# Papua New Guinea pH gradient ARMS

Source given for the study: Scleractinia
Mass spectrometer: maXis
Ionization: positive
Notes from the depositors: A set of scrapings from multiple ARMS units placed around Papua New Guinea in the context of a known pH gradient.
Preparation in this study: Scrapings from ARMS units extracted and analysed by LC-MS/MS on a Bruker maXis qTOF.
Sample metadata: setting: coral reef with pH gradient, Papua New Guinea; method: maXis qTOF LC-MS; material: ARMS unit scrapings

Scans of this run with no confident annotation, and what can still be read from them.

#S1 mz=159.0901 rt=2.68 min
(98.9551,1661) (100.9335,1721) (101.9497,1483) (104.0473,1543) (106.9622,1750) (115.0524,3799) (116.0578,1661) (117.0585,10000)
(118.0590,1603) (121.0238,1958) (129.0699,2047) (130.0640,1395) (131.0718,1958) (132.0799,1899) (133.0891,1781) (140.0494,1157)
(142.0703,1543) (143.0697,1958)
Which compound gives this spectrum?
C10H11N2+; most likely C10H10N2 as [M+H]+. No structure assigned. (p = 0.78).
Fragment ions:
132.0799: C9H10N+
130.0640: C9H8N+
115.0524: C9H7+
104.0473: C7H6N+
Chance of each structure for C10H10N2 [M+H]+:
1,5-Naphthalenediamine, Nc1cccc2c(N)cccc12: 0.11
2-methyl-8-quinolinamine, Cc1ccc2cccc(N)c2n1: 0.03
not listed: 0.86

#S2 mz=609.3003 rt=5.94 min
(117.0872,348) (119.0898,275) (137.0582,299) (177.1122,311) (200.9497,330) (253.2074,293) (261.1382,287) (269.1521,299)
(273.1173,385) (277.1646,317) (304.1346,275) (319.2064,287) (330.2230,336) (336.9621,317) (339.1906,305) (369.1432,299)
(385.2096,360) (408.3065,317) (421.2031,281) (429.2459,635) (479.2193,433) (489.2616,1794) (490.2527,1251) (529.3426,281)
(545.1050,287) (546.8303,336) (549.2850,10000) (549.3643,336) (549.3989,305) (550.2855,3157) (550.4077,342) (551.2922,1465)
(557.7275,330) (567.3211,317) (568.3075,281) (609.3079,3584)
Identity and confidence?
Tentative composition C33H46NaO9+. This scan alone may not settle the call. (p = 0.58)

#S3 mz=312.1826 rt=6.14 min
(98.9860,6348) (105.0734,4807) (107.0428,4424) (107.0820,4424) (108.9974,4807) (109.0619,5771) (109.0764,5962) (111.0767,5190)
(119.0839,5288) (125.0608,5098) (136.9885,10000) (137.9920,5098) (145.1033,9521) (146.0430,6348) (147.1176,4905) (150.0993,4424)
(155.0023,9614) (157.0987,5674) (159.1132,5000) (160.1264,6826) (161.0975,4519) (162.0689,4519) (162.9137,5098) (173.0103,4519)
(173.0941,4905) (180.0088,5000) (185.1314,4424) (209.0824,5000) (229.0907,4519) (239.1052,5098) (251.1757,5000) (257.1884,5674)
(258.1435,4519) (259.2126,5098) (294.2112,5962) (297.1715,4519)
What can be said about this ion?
Tentative composition C16H26NO5+. Much of the strong signal is not assigned to this ion.

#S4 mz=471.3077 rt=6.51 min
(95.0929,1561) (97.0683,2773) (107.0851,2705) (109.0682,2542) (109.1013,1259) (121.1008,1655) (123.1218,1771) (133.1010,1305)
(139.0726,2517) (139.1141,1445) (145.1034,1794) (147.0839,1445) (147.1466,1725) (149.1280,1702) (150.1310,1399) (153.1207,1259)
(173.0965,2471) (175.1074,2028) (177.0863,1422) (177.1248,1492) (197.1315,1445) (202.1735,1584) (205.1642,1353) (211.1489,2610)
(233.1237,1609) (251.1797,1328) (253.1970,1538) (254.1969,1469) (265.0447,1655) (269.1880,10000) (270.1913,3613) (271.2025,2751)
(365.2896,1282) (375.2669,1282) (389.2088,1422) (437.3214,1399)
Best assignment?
Tentative composition C27H44NaO5+. The call may need more than this one scan. (p = 0.52).
Fragment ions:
253.1970: C19H25+
251.1797: C19H23+
211.1489: C16H19+
177.0863: C9H14NaO2+
175.1074: C10H16NaO+
173.0965: C12H13O+
139.0726: C6H12NaO2+
133.1010: C10H13+
121.1008: C9H13+
109.1013: C8H13+
107.0851: C8H11+

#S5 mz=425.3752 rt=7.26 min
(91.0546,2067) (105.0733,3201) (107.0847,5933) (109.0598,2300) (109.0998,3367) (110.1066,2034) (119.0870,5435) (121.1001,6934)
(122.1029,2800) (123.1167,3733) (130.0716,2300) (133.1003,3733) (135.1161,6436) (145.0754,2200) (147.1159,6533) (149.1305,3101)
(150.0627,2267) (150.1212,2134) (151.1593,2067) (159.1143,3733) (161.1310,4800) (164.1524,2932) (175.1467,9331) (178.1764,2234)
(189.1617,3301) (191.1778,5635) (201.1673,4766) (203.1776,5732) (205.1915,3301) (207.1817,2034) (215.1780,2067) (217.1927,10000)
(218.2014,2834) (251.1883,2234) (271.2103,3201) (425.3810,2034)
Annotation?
Tentative composition C30H49O+. (p = 0.88).
Fragment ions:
425.3810: C30H49O+ (precursor)
217.1927: C16H25+
215.1780: C16H23+
203.1776: C15H23+
191.1778: C14H23+
189.1617: C14H21+
175.1467: C13H19+
161.1310: C12H17+
149.1305: C11H17+
147.1159: C11H15+
135.1161: C10H15+
133.1003: C10H13+
123.1167: C9H15+
121.1001: C9H13+
119.0870: C9H11+
109.0998: C8H13+
107.0847: C8H11+
91.0546: C7H7+

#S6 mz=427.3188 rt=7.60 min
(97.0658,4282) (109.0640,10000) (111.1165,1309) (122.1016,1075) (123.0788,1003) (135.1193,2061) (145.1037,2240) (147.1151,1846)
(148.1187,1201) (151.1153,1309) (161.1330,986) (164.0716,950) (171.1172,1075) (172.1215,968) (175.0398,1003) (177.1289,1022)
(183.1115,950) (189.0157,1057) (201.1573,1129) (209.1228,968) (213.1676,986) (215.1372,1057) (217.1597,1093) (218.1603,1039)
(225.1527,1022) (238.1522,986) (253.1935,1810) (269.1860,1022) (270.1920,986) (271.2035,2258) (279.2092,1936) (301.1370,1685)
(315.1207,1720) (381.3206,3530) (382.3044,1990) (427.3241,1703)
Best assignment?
Tentative composition C28H43O3+. (p = 0.57).
Fragment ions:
427.3241: C28H43O3+ (precursor)
279.2092: C21H27+
271.2035: C19H27O+
269.1860: C19H25O+
253.1935: C19H25+
217.1597: C15H21O+
177.1289: C12H17O+
175.0398: C10H7O3+
171.1172: C13H15+
161.1330: C12H17+
147.1151: C11H15+
123.0788: C8H11O+
111.1165: C8H15+
109.0640: C7H9O+
97.0658: C6H9O+
Chance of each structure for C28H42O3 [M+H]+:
Testosterone cyclohexylpropionate, CC12CCC(=O)C=C1CCC1C2CCC2(C)C(OC(=O)CCC3CCCCC3)CCC12: 0.38
CC12CCC(=O)C=C1CCC1C2CCC2(C)C1CCC2(C)OC(=O)CCC1CCCC1: 0.04
not listed: 0.58

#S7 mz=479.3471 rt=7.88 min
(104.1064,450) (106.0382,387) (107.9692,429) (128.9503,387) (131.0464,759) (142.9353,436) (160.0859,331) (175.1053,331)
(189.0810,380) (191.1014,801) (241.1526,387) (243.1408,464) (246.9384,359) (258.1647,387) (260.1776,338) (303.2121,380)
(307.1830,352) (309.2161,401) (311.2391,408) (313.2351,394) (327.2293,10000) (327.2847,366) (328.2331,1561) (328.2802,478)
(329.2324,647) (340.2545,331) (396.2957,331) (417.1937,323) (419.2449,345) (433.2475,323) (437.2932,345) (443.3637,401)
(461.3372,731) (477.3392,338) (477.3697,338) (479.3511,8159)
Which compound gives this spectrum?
Tentative composition C27H47N2O5+. (p = 0.66).
Fragment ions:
479.3511: C27H47N2O5+ (precursor)
461.3372: C27H45N2O4+
329.2324: C18H33O5+
328.2802: C19H38NO3+
327.2293: C17H31N2O4+
309.2161: C17H29N2O3+
191.1014: C7H15N2O4+
131.0464: C4H7N2O3+
104.1064: C5H14NO+
